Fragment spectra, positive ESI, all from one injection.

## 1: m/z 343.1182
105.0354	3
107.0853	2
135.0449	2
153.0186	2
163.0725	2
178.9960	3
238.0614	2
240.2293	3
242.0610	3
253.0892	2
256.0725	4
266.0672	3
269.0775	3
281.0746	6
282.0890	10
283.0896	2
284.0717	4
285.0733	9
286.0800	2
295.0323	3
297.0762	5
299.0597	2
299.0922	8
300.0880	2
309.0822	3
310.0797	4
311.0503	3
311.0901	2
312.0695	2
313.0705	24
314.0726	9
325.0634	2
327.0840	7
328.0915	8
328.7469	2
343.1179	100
The ion is C19H19O6+. A better scan would help confirm this. Eluted at 318 s.

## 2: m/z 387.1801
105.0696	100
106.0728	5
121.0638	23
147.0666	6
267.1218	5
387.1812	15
Tentatively Cc1ccc(C2OC3COC(c4ccc(C)cc4)OC3C(C(O)CO)O2)cc1 (C22H26O6, [M+H]+). Eluted at 322 s.
Chance of each structure for C22H26O6 [M+H]+: 0.51 Cc1ccc(C2OC3COC(c4ccc(C)cc4)OC3C(C(O)CO)O2)cc1 | 0.05 Cc1ccc(C2OCC(C3OC(c4ccc(C)cc4)OC3C(O)CO)O2)cc1 | 0.04 Cc1ccc(C2OCC(C(O)C(O)C3COC(c4ccc(C)cc4)O3)O2)cc1 | 0.40 other
Assigned peaks: 105.0696 C8H9+ | 121.0638 C8H9O+ | 267.1218 C14H19O5+ | 387.1812 C22H27O6+ precursor

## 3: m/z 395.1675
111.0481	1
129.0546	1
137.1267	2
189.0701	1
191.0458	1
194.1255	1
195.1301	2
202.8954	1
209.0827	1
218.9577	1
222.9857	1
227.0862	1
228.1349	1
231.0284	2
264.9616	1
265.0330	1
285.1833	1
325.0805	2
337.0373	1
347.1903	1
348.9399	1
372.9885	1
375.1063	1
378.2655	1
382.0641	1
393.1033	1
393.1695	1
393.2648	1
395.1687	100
Ion formula probably C18H28NaO8+. Eluted at 317 s.

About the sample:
Species: Citrus sinensis
Mass spectrometer: maXis 4G
Preparation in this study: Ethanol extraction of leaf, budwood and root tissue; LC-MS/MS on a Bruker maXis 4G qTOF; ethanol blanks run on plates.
Strain: Ruby Red scion
Genotype: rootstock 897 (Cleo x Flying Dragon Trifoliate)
Health: Non-Survivor
Extract: ethanol
Setting: orchard grove
Material: Budwood
Disease rating: 1
Dataset: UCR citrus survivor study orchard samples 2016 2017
